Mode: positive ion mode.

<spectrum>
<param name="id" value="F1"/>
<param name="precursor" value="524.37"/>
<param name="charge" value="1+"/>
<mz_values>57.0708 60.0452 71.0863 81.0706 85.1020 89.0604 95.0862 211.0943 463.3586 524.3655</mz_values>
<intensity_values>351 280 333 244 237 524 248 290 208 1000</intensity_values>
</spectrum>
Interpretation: Fragments with one fitting formula: 95.0862 C7H11+, 89.0604 C4H9O2+, 85.1020 C6H13+, 81.0706 C6H9+, 71.0863 C5H11+, 60.0452 C2H6NO+, 57.0708 C4H9+. Often a marker: 89.0604 (polyethylene glycol unit); isomers are possible. Eluted at 7.9 min.

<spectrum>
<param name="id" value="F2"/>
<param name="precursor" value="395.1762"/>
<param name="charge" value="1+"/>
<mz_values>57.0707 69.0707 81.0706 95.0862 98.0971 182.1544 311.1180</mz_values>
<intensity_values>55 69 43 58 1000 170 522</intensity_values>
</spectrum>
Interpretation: Fragments with one fitting formula: 98.0971 C6H12N+, 95.0862 C7H11+, 69.0707 C5H9+, 57.0707 C4H9+. Eluted at 7.9 min.

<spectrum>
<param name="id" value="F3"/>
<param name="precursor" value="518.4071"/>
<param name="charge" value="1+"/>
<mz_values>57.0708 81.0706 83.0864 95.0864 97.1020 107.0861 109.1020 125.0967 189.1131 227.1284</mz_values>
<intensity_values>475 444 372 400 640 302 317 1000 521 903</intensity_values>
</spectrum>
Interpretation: Fragments with one fitting formula: 125.0967 C8H13O+, 109.1020 C8H13+, 107.0861 C8H11+, 97.1020 C7H13+, 95.0864 C7H11+, 83.0864 C6H11+, 81.0706 C6H9+, 57.0708 C4H9+. Eluted at 7.9 min.

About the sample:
Organism or sample type: Euphorbiaceae
Acquired on: Q-Exactive Plus
Preparation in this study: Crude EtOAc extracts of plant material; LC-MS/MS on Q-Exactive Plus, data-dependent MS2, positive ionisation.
Method: Q-Exactive Plus, ddMS2, positive mode
Setting: New Caledonia
Material: plant crude extract
Extract: ethyl acetate
Project: New Caledonian Euphorbiaceae part2
